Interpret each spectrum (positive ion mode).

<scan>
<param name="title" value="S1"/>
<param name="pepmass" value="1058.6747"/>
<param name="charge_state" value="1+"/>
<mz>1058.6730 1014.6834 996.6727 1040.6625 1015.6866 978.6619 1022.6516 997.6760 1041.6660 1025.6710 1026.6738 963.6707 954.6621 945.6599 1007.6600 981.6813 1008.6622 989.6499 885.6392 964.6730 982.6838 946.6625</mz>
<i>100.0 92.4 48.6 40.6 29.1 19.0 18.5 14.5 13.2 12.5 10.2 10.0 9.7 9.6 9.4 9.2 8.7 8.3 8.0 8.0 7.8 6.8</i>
<ann>"C54H96N3O17+ (precursor)" "C53H96N3O15+" "C53H94N3O14+" "C54H94N3O16+" "" "C53H92N3O13+" "C54H92N3O15+" "" "" "" "" "" "C51H92N3O13+" "C50H93N2O14+" "" "" "C50H94N3O17+" "C51H93N2O16+" "C48H89N2O12+" "" "" "C49H92N3O14+"</ann>
</scan>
Likely Niphithricin A, Copiamycin, CNC(=N)NCCCC=CCCCC(C)CC(C)C1OC(=O)C=CC(C)C(O)CC(O)C(C)C(O)CCC(C)C(O)CC2(O)OC(CC(OC(=O)CC(=O)O)CC(O)CC(O)C(C)C(O)C=CC1C)CC(O)C2O or a close isomer (C54H95N3O17, [M+H]+). Estimated probability 0.74. tR 6.8 min.
Ranked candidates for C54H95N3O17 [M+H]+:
  0.35 Niphithricin A, Copiamycin, CNC(=N)NCCCC=CCCCC(C)CC(C)C1OC(=O)C=CC(C)C(O)CC(O)C(C)C(O)CCC(C)C(O)CC2(O)OC(CC(OC(=O)CC(=O)O)CC(O)CC(O)C(C)C(O)C=CC1C)CC(O)C2O
  0.65 not listed

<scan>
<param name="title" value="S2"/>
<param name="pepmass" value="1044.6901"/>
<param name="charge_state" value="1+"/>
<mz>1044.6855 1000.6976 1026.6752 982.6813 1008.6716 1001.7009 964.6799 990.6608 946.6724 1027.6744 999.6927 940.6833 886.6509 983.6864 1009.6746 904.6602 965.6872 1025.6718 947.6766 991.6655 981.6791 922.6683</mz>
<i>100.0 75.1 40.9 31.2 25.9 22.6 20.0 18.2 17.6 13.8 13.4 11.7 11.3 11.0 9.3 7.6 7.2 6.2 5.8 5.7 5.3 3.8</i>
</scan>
Tentative composition C54H96N3O16+. What was isolated is the M+2 isotope of that ion. tR 6.8 min.

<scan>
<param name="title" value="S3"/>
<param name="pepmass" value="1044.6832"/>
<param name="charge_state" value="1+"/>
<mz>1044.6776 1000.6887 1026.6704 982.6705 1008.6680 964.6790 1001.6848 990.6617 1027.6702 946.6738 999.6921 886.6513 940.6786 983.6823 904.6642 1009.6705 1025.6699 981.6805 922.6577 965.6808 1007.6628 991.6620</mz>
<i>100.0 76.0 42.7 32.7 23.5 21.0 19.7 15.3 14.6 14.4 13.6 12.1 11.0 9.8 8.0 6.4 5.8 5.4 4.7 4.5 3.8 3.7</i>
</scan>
Ion formula C54H96N3O16+; adduct and structure open. What was isolated is the M+2 isotope of that ion. tR 6.8 min.

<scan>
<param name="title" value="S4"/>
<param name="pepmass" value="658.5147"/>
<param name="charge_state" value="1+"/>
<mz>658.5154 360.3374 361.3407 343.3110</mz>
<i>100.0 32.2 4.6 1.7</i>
<ann>"C39H68N3O5+ (precursor)" "C23H42N3+" "" "C23H39N2+"</ann>
</scan>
Tentative composition C39H68N3O5+. Estimated probability 0.51. tR 6.9 min.

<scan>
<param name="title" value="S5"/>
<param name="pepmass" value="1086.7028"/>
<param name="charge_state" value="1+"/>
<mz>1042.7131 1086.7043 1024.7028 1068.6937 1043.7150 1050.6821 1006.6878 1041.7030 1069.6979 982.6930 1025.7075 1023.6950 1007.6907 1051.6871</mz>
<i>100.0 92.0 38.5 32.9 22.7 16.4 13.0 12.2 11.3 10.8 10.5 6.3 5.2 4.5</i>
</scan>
Precursor loses H2O to 1068.6937, 2 H2O to 1050.6821, CO2 to 1042.7131. No formula scored well. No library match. tR 6.9 min.

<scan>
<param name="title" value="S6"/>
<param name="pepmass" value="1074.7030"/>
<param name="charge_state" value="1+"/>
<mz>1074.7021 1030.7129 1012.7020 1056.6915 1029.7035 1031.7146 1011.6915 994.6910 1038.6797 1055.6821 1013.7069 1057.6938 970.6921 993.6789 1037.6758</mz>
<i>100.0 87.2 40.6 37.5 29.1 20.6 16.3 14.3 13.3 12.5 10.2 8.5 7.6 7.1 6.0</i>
<ann>"C52H92N13O11+ (precursor)" "C51H92N13O9+" "C51H90N13O8+" "C52H90N13O10+" "C51H91N13O9+•" "" "" "" "C52H88N13O9+" "C52H89N13O10+•" "" "" "" "C48H89N12O10+" ""</ann>
</scan>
Tentative composition C52H92N13O11+. Estimated probability 0.51. tR 6.9 min.

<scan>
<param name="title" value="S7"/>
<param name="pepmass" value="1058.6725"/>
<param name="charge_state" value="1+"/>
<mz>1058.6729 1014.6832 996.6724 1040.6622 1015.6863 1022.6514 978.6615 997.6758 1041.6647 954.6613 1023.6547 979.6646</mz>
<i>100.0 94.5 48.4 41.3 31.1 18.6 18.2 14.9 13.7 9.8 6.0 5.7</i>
<ann>"C54H96N3O17+ (precursor)" "C53H96N3O15+" "C53H94N3O14+" "C54H94N3O16+" "" "C54H92N3O15+" "C53H92N3O13+" "" "" "C51H92N3O13+" "" ""</ann>
</scan>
Likely Niphithricin A, Copiamycin, CNC(=N)NCCCC=CCCCC(C)CC(C)C1OC(=O)C=CC(C)C(O)CC(O)C(C)C(O)CCC(C)C(O)CC2(O)OC(CC(OC(=O)CC(=O)O)CC(O)CC(O)C(C)C(O)C=CC1C)CC(O)C2O or a close isomer (C54H95N3O17, [M+H]+). Estimated probability 0.77. tR 6.9 min.
Ranked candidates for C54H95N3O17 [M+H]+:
  0.36 Niphithricin A, Copiamycin, CNC(=N)NCCCC=CCCCC(C)CC(C)C1OC(=O)C=CC(C)C(O)CC(O)C(C)C(O)CCC(C)C(O)CC2(O)OC(CC(OC(=O)CC(=O)O)CC(O)CC(O)C(C)C(O)C=CC1C)CC(O)C2O
  0.64 not listed

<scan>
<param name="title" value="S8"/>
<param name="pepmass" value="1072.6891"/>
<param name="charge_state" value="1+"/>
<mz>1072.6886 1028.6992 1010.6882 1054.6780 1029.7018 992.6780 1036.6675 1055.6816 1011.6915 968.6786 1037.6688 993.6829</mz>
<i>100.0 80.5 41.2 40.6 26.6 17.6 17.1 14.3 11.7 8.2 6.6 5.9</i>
<ann>"C55H98N3O17+ (precursor)" "C54H98N3O15+" "C54H96N3O14+" "C55H96N3O16+" "" "C54H94N3O13+" "C55H94N3O15+" "" "" "C52H94N3O13+" "" ""</ann>
</scan>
Likely formula C55H97N3O17 ([M+H]+, ion C55H98N3O17+). Estimated probability 0.88. tR 6.9 min.

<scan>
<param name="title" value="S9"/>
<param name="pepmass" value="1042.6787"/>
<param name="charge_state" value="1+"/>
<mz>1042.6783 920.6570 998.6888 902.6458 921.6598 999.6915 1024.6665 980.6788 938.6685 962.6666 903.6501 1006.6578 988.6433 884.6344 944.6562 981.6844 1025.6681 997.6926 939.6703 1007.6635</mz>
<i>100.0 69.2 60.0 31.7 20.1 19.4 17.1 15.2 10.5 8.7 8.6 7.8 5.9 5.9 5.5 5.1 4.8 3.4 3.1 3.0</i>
<ann>"C54H96N3O16+ (precursor)" "C51H90N3O11+" "C53H96N3O14+" "" "" "" "C54H94N3O15+" "C53H94N3O13+" "C51H92N3O12+" "C53H92N3O12+" "" "C54H92N3O14+" "C54H90N3O13+" "" "C53H90N3O11+" "" "" "" "" ""</ann>
</scan>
Likely formula C54H95N3O16 ([M+H]+, ion C54H96N3O16+). Estimated probability 0.89. tR 6.9 min.

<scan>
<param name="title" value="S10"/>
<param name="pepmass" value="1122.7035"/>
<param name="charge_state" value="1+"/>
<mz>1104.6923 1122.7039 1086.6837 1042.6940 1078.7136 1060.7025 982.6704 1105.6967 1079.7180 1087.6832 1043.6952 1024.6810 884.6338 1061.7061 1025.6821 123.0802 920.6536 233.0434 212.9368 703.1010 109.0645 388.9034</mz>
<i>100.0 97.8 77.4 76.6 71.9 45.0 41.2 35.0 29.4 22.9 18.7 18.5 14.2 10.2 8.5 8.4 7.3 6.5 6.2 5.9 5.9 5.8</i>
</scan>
Precursor loses H2O to 1104.6923, 2 H2O to 1086.6837, CO2 to 1078.7136. No formula scored well. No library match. tR 6.9 min.

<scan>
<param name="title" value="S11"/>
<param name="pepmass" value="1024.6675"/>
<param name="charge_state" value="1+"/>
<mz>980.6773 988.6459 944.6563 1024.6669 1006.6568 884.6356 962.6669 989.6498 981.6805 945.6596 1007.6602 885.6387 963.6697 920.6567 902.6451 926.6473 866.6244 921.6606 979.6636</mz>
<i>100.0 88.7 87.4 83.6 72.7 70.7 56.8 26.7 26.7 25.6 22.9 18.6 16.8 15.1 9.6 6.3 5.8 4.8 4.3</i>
<ann>"C53H94N3O13+" "C54H90N3O13+" "C53H90N3O11+" "C54H94N3O15+ (precursor)" "C54H92N3O14+" "C51H86N3O9+" "C53H92N3O12+" "" "" "" "" "" "" "C51H90N3O11+" "C51H88N3O10+" "" "" "" ""</ann>
</scan>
Likely formula C54H93N3O15 ([M+H]+, ion C54H94N3O15+). Estimated probability 0.71. tR 6.9 min.

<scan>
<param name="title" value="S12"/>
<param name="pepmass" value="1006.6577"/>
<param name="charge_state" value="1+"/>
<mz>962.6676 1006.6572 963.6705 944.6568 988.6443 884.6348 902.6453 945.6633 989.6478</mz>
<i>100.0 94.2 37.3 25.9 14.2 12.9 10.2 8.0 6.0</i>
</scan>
Precursor loses H2O to 988.6443, CO2 to 962.6676. No formula scored well. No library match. tR 6.9 min.

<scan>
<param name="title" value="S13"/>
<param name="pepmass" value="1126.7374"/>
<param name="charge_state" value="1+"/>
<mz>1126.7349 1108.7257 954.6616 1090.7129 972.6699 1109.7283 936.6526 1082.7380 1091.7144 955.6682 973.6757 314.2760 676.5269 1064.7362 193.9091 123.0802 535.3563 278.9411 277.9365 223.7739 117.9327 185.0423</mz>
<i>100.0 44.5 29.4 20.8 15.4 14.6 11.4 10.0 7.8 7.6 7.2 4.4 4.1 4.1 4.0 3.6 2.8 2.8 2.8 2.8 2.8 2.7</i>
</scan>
Precursor loses H2O to 1108.7257, 2 H2O to 1090.7129. No formula scored well. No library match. tR 6.9 min.

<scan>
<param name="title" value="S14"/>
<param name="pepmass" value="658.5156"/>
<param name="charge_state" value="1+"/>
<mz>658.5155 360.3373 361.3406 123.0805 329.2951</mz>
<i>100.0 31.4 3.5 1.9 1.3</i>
<ann>"C39H68N3O5+ (precursor)" "C23H42N3+" "" "C8H11O+" "C22H37N2+"</ann>
</scan>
Tentative composition C39H68N3O5+. Estimated probability 0.51. tR 7.0 min.

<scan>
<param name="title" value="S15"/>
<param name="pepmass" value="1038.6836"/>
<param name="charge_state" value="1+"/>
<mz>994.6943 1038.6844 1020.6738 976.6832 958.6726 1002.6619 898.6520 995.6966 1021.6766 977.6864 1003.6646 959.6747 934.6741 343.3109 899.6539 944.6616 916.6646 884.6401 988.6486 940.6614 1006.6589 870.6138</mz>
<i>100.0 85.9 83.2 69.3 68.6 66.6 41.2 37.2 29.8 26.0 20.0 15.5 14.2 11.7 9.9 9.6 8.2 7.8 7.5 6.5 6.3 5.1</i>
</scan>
Precursor loses H2O to 1020.6738, 2 H2O to 1002.6619, CO2 to 994.6943. No formula scored well. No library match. tR 7.0 min.

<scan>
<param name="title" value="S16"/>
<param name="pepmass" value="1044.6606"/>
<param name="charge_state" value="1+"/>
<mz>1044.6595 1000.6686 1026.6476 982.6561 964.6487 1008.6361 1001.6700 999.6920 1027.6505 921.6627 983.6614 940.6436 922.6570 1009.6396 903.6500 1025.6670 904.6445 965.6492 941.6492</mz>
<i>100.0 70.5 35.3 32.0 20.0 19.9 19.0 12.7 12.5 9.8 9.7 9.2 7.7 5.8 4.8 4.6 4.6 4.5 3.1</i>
<ann>"C53H94N3O17+ (precursor)" "C52H94N3O15+" "C53H92N3O16+" "C52H92N3O14+" "C52H90N3O13+" "C53H90N3O15+" "" "" "" "" "" "" "" "" "C48H91N2O13+" "" "C47H90N3O13+" "" ""</ann>
</scan>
Tentatively Neocopiamycin A, CC(CCCC=CCCCNC(=N)N)CC(C)C1OC(=O)C=CC(C)C(O)CC(O)C(C)C(O)CCC(C)C(O)CC2(O)OC(CC(OC(=O)CC(=O)O)CC(O)CC(O)C(C)C(O)C=CC1C)CC(O)C2O or a related isomer (C53H93N3O17, [M+H]+). Likely class: Macrolides and analogues. Estimated probability 0.52. tR 7.0 min.
Ranked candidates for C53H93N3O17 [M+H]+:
  0.27 Neocopiamycin A, CC(CCCC=CCCCNC(=N)N)CC(C)C1OC(=O)C=CC(C)C(O)CC(O)C(C)C(O)CCC(C)C(O)CC2(O)OC(CC(OC(=O)CC(=O)O)CC(O)CC(O)C(C)C(O)C=CC1C)CC(O)C2O
  0.03 CNC(=N)NCCCC=CCCCC(C)CC(C)C1CC=CC(O)C(C)C(O)CC(O)CC(OC(=O)CC(=O)O)CC2CC(O)C(O)C(O)(CC(O)C(C)CCC(O)C(C)C(O)CC(O)C(C)C=CC(=O)O1)O2 (in silico)
  0.70 not listed

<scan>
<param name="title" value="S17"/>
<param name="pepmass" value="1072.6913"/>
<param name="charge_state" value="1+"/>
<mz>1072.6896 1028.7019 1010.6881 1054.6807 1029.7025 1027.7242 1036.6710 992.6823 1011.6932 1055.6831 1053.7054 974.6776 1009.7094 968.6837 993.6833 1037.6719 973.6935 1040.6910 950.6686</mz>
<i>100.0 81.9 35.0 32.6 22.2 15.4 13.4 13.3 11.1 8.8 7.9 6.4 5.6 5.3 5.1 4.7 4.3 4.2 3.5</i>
<ann>"C55H98N3O17+ (precursor)" "C54H98N3O15+" "C54H96N3O14+" "C55H96N3O16+" "" "" "C55H94N3O15+" "C54H94N3O13+" "" "" "" "" "" "" "" "" "C52H97N2O14+" "" ""</ann>
</scan>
Likely formula C55H97N3O17 ([M+H]+, ion C55H98N3O17+). Estimated probability 0.85. tR 7.0 min.

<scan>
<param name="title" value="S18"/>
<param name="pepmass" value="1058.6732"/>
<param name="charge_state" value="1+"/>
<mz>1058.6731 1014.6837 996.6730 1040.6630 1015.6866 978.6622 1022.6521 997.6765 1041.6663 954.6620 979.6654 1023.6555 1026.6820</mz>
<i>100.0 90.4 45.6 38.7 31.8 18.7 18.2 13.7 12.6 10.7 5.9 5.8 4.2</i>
<ann>"C54H96N3O17+ (precursor)" "C53H96N3O15+" "C53H94N3O14+" "C54H94N3O16+" "" "C53H92N3O13+" "C54H92N3O15+" "" "" "C51H92N3O13+" "" "" ""</ann>
</scan>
Likely Niphithricin A, Copiamycin, CNC(=N)NCCCC=CCCCC(C)CC(C)C1OC(=O)C=CC(C)C(O)CC(O)C(C)C(O)CCC(C)C(O)CC2(O)OC(CC(OC(=O)CC(=O)O)CC(O)CC(O)C(C)C(O)C=CC1C)CC(O)C2O or a close isomer (C54H95N3O17, [M+H]+). Likely class: Macrolides and analogues. Estimated probability 0.77. tR 7.0 min.
Ranked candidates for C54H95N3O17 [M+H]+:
  0.36 Niphithricin A, Copiamycin, CNC(=N)NCCCC=CCCCC(C)CC(C)C1OC(=O)C=CC(C)C(O)CC(O)C(C)C(O)CCC(C)C(O)CC2(O)OC(CC(OC(=O)CC(=O)O)CC(O)CC(O)C(C)C(O)C=CC1C)CC(O)C2O
  0.64 not listed

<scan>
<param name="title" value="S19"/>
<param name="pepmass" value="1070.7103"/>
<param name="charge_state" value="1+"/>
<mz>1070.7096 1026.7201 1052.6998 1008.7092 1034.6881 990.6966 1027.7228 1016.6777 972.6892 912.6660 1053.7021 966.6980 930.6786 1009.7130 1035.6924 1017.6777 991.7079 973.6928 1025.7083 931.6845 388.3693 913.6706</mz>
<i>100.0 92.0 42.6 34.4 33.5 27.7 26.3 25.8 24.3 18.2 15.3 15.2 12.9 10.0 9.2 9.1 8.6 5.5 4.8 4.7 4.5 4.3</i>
<ann>"C56H100N3O16+ (precursor)" "C55H100N3O14+" "C56H98N3O15+" "C55H98N3O13+" "C56H96N3O14+" "C55H96N3O12+" "" "C56H94N3O13+" "" "" "" "C53H96N3O12+" "" "" "" "C53H97N2O16+" "" "" "" "" "C25H46N3+" ""</ann>
</scan>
Tentative composition C56H100N3O16+. Estimated probability 0.72. tR 7.0 min.

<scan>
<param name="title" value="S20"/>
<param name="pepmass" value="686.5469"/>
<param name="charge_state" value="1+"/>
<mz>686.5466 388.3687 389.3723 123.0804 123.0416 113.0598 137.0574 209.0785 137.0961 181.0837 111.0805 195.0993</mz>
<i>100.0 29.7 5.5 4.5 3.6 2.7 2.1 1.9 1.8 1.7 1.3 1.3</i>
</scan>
Small ions: 137.0961 C9H13O+, 113.0598 C6H9O2+. No formula scored well. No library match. tR 7.0 min.

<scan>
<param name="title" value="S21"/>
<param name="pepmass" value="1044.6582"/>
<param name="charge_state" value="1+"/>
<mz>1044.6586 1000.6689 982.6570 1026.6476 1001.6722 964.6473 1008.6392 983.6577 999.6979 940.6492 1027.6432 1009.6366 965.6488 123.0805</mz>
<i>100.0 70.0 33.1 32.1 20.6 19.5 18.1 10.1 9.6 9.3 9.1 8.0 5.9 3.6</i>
<ann>"C53H94N3O17+ (precursor)" "C52H94N3O15+" "C52H92N3O14+" "C53H92N3O16+" "" "C52H90N3O13+" "C53H90N3O15+" "" "" "C50H90N3O13+" "" "" "" "C8H11O+"</ann>
</scan>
Tentatively Neocopiamycin A, CC(CCCC=CCCCNC(=N)N)CC(C)C1OC(=O)C=CC(C)C(O)CC(O)C(C)C(O)CCC(C)C(O)CC2(O)OC(CC(OC(=O)CC(=O)O)CC(O)CC(O)C(C)C(O)C=CC1C)CC(O)C2O or a related isomer (C53H93N3O17, [M+H]+). Likely class: Macrolides and analogues. Estimated probability 0.53. tR 7.0 min.
Ranked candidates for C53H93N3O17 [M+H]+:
  0.27 Neocopiamycin A, CC(CCCC=CCCCNC(=N)N)CC(C)C1OC(=O)C=CC(C)C(O)CC(O)C(C)C(O)CCC(C)C(O)CC2(O)OC(CC(OC(=O)CC(=O)O)CC(O)CC(O)C(C)C(O)C=CC1C)CC(O)C2O
  0.03 CNC(=N)NCCCC=CCCCC(C)CC(C)C1CC=CC(O)C(C)C(O)CC(O)CC(OC(=O)CC(=O)O)CC2CC(O)C(O)C(O)(CC(O)C(C)CCC(O)C(C)C(O)CC(O)C(C)C=CC(=O)O1)O2 (in silico)
  0.70 not listed

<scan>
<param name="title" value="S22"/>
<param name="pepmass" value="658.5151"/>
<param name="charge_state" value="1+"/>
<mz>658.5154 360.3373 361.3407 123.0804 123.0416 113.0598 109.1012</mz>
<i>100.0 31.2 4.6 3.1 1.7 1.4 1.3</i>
<ann>"C39H68N3O5+ (precursor)" "C23H42N3+" "" "C8H11O+" "" "C6H9O2+" "C8H13+"</ann>
</scan>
Tentative composition C39H68N3O5+. Estimated probability 0.51. tR 7.0 min.

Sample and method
Sample origin: Streptomyces sp.
Acquired on: Q Exactive
Time: 14 days
Material: culture extract
Method: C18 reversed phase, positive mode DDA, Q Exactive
Extract: methanol
Medium: ISP-2 agar
Dataset: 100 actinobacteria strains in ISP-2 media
